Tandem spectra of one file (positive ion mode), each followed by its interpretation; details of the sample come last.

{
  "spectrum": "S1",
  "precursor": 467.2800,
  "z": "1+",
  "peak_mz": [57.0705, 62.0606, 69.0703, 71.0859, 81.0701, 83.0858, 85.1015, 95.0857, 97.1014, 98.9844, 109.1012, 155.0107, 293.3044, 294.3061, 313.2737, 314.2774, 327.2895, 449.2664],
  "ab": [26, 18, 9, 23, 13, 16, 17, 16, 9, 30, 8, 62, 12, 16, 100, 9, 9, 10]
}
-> Best ion formula, uncertain: C22H44O8P+. Observed at 394 s.
Peaks:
- 57.0705 = C4H9+
- 69.0703 = C5H9+
- 71.0859 = C5H11+
- 81.0701 = C6H9+
- 83.0858 = C6H11+
- 85.1015 = C6H13+
- 95.0857 = C7H11+
- 97.1014 = C7H13+
- 98.9844 = H4O4P+
- 109.1012 = C8H13+
- 155.0107 = C3H8O5P+
- 313.2737 = C19H37O3+
- 327.2895 = C20H39O3+
- 449.2664 = C22H42O7P+ (H2O lost)

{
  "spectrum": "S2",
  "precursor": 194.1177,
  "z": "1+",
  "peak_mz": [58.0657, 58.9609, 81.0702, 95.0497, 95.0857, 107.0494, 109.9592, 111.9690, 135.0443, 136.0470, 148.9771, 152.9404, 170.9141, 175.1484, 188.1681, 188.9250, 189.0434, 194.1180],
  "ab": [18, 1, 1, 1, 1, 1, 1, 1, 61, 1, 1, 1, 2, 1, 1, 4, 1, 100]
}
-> Tentatively (4-carboxyphenyl)methyl-trimethylazanium, C[N+](C)(C)Cc1ccc(C(=O)O)cc1 (C11H16NO2, [M]+). Observed at 394 s.
Chance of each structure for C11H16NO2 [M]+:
- (4-carboxyphenyl)methyl-trimethylazanium, C[N+](C)(C)Cc1ccc(C(=O)O)cc1, p=0.57
- (3-carboxyphenyl)methyl-trimethylazanium, C[N+](C)(C)Cc1cccc(C(=O)O)c1, p=0.06
- something else, p=0.37
Peaks:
- 58.0657 = C3H8N+
- 135.0443 = C8H7O2+ (C3H9N lost)
- 194.1180 = C11H16NO2+ precursor

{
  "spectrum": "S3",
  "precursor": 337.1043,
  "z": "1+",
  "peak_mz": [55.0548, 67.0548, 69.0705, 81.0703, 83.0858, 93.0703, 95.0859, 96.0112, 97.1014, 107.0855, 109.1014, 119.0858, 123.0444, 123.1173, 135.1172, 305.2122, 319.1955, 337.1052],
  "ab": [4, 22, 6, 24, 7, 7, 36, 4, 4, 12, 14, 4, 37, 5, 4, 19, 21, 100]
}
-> Ion C18H18NaO5+, likely [M+Na]+ of C18H18O5; structure open. Observed at 395 s.
Peaks:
- 55.0548 = C4H7+
- 67.0548 = C5H7+
- 69.0705 = C5H9+
- 81.0703 = C6H9+
- 83.0858 = C6H11+
- 93.0703 = C7H9+
- 95.0859 = C7H11+
- 97.1014 = C7H13+
- 107.0855 = C8H11+
- 109.1014 = C8H13+
- 119.0858 = C9H11+
- 123.0444 = C7H7O2+
- 135.1172 = C10H15+
- 337.1052 = C18H18NaO5+ precursor

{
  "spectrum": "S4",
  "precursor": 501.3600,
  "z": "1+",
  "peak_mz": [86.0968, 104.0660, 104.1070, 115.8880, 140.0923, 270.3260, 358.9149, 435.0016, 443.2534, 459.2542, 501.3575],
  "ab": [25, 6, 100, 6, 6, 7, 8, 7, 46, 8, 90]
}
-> Small ions: 104.1070 C5H14NO+, 86.0968 C5H12N+. No formula scored well. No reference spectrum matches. Observed at 395 s.

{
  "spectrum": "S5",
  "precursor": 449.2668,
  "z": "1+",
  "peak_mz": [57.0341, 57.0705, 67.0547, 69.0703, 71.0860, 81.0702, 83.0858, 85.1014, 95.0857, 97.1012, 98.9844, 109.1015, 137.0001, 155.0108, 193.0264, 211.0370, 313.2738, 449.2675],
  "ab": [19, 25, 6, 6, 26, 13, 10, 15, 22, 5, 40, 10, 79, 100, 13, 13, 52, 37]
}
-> Ion C22H42O7P+, likely [M+H]+ of C22H41O7P; structure open. Likely class: Glycerophospholipids. This ion alone may not settle the call. Observed at 395 s.
Peaks:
- 57.0341 = C3H5O+
- 57.0705 = C4H9+
- 67.0547 = C5H7+
- 69.0703 = C5H9+
- 71.0860 = C5H11+
- 81.0702 = C6H9+
- 83.0858 = C6H11+
- 85.1014 = C6H13+
- 95.0857 = C7H11+
- 97.1012 = C7H13+
- 98.9844 = H4O4P+
- 109.1015 = C8H13+
- 137.0001 = C3H6O4P+
- 155.0108 = C3H8O5P+
- 193.0264 = C6H10O5P+
- 211.0370 = C6H12O6P+
- 313.2738 = C19H37O3+
- 449.2675 = C22H42O7P+ precursor

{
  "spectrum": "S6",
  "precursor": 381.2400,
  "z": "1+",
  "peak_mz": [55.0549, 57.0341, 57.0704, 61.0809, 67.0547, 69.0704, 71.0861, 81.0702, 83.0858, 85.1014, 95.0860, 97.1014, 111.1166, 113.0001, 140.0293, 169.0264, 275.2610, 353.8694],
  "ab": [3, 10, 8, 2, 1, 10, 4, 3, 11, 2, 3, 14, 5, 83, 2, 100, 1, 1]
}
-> Candidate ion formulas, none certain: C18H38O6P+ (89% of fragment height). Top candidate: [M+H]+ of C18H37O6P. Assuming C18H38O6P+: fragments: 169.0264 C4H10O5P+, 113.0001 CH6O4P+, 111.1166 C8H15+, 97.1014 C7H13+, 83.0858 C6H11+, 69.0704 C5H9+, 57.0704 C4H9+, 57.0341 C3H5O+. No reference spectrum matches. Observed at 396 s.

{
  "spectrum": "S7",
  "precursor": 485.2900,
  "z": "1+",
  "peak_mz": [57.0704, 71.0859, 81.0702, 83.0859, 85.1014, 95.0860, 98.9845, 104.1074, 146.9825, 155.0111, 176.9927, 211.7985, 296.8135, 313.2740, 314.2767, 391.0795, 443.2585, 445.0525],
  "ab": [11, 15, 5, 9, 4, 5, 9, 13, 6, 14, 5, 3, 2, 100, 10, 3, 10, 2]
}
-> A weak lead: LPG 16:0, C22H45O9P, [M+H]+. Observed at 396 s.
Peaks:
- 57.0704 = C4H9+
- 71.0859 = C5H11+
- 81.0702 = C6H9+
- 83.0859 = C6H11+
- 85.1014 = C6H13+
- 95.0860 = C7H11+
- 98.9845 = H4O4P+
- 155.0111 = C3H8O5P+
- 313.2740 = C19H37O3+

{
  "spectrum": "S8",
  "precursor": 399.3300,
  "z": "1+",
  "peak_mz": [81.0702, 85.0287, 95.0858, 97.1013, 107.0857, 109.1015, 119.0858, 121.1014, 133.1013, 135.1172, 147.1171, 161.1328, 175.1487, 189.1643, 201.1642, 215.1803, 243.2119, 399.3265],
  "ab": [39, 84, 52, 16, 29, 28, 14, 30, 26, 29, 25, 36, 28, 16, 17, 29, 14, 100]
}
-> Small ions: 161.1328 C12H17+, 147.1171 C11H15+, 135.1172 C10H15+, 133.1013 C10H13+, 121.1014 C9H13+, 119.0858 C9H11+, 109.1015 C8H13+, 107.0857 C8H11+, 97.1013 C7H13+, 95.0858 C7H11+, 85.0287 C4H5O2+, 81.0702 C6H9+. Candidate ion formulas, none certain: C24H47O2S+ (96% of fragment height). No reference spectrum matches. Observed at 398 s.

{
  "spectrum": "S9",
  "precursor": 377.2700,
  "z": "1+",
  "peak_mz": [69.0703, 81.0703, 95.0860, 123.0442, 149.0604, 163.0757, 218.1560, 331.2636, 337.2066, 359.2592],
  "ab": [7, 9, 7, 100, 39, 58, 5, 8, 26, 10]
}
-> Ion C23H37O4+, likely [M+H]+ of C23H36O4; structure open. Observed at 399 s.
Peaks:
- 69.0703 = C5H9+
- 81.0703 = C6H9+
- 95.0860 = C7H11+
- 123.0442 = C7H7O2+
- 149.0604 = C9H9O2+
- 163.0757 = C10H11O2+
- 331.2636 = C22H35O2+ (CH2O2 lost)
- 359.2592 = C23H35O3+ (H2O lost)

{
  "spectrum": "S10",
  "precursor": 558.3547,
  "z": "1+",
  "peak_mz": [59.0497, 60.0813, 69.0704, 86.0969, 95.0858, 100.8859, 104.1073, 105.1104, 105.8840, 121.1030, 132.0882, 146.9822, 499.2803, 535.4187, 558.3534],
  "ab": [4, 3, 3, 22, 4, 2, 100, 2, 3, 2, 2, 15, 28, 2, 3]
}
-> A weak lead: LPC 19:1, C27H54NO7P, [M+Na]+. Observed at 400 s.
Peaks:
- 86.0969 = C5H12N+
- 104.1073 = C5H14NO+
- 146.9822 = C2H5NaO4P+
- 499.2803 = C24H45NaO7P+ (C3H9N lost)
- 558.3534 = C27H54NNaO7P+ precursor

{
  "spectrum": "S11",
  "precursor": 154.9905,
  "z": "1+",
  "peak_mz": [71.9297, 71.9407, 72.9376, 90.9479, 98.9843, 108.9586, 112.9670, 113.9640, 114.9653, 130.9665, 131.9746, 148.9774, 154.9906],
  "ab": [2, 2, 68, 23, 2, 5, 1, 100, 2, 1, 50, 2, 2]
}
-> Reads as inorganic or metal-containing ion. Observed at 400 s.

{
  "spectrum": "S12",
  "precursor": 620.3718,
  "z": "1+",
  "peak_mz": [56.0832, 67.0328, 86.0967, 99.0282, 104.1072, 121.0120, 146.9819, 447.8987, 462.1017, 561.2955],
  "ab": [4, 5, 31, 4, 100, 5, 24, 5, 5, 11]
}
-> A weak lead: LPC 24:5, C32H56NO7P, [M+Na]+. Observed at 400 s.
Peaks:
- 86.0967 = C5H12N+
- 104.1072 = C5H14NO+
- 146.9819 = C2H5NaO4P+
- 561.2955 = C29H47NaO7P+ (C3H9N lost)

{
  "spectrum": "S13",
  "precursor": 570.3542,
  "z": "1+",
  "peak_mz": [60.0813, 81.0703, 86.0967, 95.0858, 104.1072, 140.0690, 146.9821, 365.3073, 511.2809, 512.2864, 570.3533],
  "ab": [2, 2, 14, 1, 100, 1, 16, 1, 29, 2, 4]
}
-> A weak lead: LPC 20:2, C28H54NO7P, [M+Na]+. Observed at 401 s.
Peaks:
- 86.0967 = C5H12N+
- 104.1072 = C5H14NO+
- 146.9821 = C2H5NaO4P+
- 511.2809 = C25H45NaO7P+ (C3H9N lost)
- 570.3533 = C28H54NNaO7P+ precursor

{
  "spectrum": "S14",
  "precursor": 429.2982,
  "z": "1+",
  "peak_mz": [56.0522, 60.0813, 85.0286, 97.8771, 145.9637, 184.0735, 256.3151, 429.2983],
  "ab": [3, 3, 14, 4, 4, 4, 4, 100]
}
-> Small ions: 85.0286 C4H5O2+, 60.0813 C3H10N+. No formula scored well. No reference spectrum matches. Observed at 402 s.

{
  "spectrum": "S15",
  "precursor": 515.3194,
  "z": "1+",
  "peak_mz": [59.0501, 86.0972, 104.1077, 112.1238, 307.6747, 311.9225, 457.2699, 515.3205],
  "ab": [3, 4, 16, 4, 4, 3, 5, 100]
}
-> Small ions: 104.1077 C5H14NO+, 86.0972 C5H12N+. No formula scored well. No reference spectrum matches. Observed at 404 s.

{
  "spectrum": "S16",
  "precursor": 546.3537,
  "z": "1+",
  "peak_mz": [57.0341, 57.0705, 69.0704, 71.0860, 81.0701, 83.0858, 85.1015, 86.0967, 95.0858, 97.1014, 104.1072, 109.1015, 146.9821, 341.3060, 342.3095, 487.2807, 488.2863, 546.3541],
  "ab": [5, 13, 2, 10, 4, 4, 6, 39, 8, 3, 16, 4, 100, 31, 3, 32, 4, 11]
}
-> Ion C26H54NNaO7P+, likely [M+Na]+ of C26H54NO7P; structure open. Likely class: Glycerophospholipids. Observed at 404 s.
Peaks:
- 57.0341 = C3H5O+
- 57.0705 = C4H9+
- 71.0860 = C5H11+
- 81.0701 = C6H9+
- 85.1015 = C6H13+
- 86.0967 = C5H12N+
- 95.0858 = C7H11+
- 104.1072 = C5H14NO+
- 146.9821 = C2H5NaO4P+
- 341.3060 = C21H41O3+
- 487.2807 = C23H45NaO7P+ (C3H9N lost)
- 546.3541 = C26H54NNaO7P+ precursor

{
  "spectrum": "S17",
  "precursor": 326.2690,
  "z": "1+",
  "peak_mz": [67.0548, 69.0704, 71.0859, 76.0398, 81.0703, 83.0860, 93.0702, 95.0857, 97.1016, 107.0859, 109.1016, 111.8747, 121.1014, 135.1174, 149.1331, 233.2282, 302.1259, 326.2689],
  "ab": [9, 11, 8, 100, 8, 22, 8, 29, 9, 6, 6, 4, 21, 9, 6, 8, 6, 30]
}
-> Probably FA 17:1 amide of glycine, C19H35NO3, as [M+H]+. Observed at 407 s.
Peaks:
- 67.0548 = C5H7+
- 69.0704 = C5H9+
- 71.0859 = C5H11+
- 76.0398 = C2H6NO2+
- 81.0703 = C6H9+
- 83.0860 = C6H11+
- 93.0702 = C7H9+
- 95.0857 = C7H11+
- 97.1016 = C7H13+
- 107.0859 = C8H11+
- 109.1016 = C8H13+
- 121.1014 = C9H13+
- 135.1174 = C10H15+
- 149.1331 = C11H17+
- 326.2689 = C19H36NO3+ precursor

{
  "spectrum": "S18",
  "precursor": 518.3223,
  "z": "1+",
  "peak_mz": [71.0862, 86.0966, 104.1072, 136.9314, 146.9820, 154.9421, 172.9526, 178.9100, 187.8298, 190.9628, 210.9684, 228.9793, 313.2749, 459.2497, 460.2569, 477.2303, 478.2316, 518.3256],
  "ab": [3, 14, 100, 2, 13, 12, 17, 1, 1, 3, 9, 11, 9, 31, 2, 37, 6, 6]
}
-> A weak lead: LPC 16:0, C24H50NO7P, [M+Na]+. Observed at 407 s.
Peaks:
- 86.0966 = C5H12N+
- 104.1072 = C5H14NO+
- 146.9820 = C2H5NaO4P+
- 313.2749 = C19H37O3+
- 459.2497 = C21H41NaO7P+ (C3H9N lost)
- 518.3256 = C24H50NNaO7P+ precursor

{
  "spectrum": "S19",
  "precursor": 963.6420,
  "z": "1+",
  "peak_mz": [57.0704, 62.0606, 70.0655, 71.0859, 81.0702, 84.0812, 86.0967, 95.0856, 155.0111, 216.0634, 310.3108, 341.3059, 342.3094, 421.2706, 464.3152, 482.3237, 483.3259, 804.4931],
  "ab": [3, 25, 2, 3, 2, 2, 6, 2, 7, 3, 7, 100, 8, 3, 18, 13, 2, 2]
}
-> Best ion formula, uncertain: C46H97N2O14P2+. Likely class: Glycerophospholipids. Observed at 408 s.
Peaks:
- 62.0606 = C2H8NO+
- 86.0967 = C5H12N+
- 155.0111 = C3H8O5P+
- 310.3108 = C20H40NO+
- 341.3059 = C21H41O3+
- 464.3152 = C23H47NO6P+

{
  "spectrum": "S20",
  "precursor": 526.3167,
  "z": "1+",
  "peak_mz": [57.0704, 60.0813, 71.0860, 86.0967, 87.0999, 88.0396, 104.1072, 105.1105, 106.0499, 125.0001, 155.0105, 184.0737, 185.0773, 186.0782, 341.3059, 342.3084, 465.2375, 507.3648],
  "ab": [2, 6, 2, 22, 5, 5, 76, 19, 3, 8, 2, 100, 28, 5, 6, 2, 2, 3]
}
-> A weak lead: LPS 18:0, C24H48NO9P, [M+H]+. Observed at 409 s.
Peaks:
- 60.0813 = C3H10N+
- 86.0967 = C5H12N+
- 88.0396 = C3H6NO2+
- 104.1072 = C5H14NO+
- 125.0001 = C2H6O4P+
- 184.0737 = C5H15NO4P+
- 341.3059 = C21H41O3+

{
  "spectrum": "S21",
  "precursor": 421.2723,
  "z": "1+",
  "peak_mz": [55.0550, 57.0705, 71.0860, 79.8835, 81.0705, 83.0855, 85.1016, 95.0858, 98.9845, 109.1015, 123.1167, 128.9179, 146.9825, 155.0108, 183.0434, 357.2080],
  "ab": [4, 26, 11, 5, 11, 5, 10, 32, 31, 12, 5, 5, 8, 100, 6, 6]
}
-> Best ion formula, uncertain: C21H42O6P+. Observed at 409 s.
Chance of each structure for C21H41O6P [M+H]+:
- CPA(18:0/0:0), CCCCCCCCCCCCCCCCCC(=O)OCC1COP(=O)(O)O1, p=0.41
- something else, p=0.59
Peaks:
- 55.0550 = C4H7+
- 57.0705 = C4H9+
- 71.0860 = C5H11+
- 81.0705 = C6H9+
- 83.0855 = C6H11+
- 85.1016 = C6H13+
- 95.0858 = C7H11+
- 98.9845 = H4O4P+
- 109.1015 = C8H13+
- 123.1167 = C9H15+
- 155.0108 = C3H8O5P+

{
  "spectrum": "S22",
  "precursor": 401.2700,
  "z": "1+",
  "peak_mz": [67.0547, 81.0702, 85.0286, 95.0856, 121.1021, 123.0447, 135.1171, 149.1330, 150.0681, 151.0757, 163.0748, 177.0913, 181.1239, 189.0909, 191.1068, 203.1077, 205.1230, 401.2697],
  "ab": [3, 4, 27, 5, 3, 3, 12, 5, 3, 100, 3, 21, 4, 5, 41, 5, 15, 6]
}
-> Tentatively 11'-carboxy-gamma-tocotrienol, CC(=CCCC1(C)CCc2cc(O)c(C)c(C)c2O1)CCC=C(C)CCC(=O)O (C25H36O4, [M+H]+). Likely class: Prenol lipids. Observed at 409 s.
Chance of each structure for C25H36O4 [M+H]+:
- 11'-carboxy-gamma-tocotrienol, CC(=CCCC1(C)CCc2cc(O)c(C)c(C)c2O1)CCC=C(C)CCC(=O)O, p=0.50
- CCCOC(=O)C(C)=CCCC(C)=CCCC1(C)CCc2cc(O)cc(C)c2O1, p=0.08
- something else, p=0.42
Peaks:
- 81.0702 = C6H9+
- 85.0286 = C4H5O2+
- 95.0856 = C7H11+
- 135.1171 = C10H15+
- 149.1330 = C11H17+
- 151.0757 = C9H11O2+
- 177.0913 = C11H13O2+
- 189.0909 = C12H13O2+
- 191.1068 = C12H15O2+
- 203.1077 = C13H15O2+
- 205.1230 = C13H17O2+
- 401.2697 = C25H37O4+ precursor

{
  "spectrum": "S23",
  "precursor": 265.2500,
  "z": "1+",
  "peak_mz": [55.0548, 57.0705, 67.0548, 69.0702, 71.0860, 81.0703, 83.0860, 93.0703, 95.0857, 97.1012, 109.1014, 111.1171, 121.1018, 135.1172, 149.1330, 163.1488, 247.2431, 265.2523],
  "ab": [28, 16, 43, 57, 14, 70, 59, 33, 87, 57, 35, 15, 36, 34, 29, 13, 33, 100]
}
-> Small ions: 71.0860 C5H11+, 57.0705 C4H9+, 55.0548 C4H7+. Candidate ion formulas, none certain: C16H34NaO+ (84% of fragment height). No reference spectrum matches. Observed at 410 s.

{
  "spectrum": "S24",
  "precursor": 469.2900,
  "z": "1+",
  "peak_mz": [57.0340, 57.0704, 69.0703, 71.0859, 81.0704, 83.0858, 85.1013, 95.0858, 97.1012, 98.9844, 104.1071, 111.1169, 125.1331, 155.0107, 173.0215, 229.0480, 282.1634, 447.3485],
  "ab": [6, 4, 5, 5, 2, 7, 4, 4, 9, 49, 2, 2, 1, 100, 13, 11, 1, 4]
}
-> Small ions: 97.1012 C7H13+, 83.0858 C6H11+, 71.0859 C5H11+, 57.0340 C3H5O+. No formula scored well. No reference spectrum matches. Observed at 411 s.

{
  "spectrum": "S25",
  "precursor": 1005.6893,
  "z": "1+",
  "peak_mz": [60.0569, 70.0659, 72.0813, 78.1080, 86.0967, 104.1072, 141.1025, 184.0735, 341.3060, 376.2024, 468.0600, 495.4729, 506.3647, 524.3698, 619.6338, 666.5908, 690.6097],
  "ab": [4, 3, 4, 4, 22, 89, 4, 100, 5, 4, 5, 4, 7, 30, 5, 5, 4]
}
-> Small ions: 104.1072 C5H14NO+, 86.0967 C5H12N+. No formula scored well. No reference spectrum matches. Observed at 412 s.

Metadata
Species: Mus musculus
Mass spectrometer: Q Exactive
Preparation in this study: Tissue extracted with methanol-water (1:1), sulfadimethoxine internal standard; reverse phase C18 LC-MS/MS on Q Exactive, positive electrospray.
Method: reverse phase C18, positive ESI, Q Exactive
Material: colon
Extract: methanol-water (1:1)
Dataset: ABX 3D Mouse Plates 1-16
MassIVE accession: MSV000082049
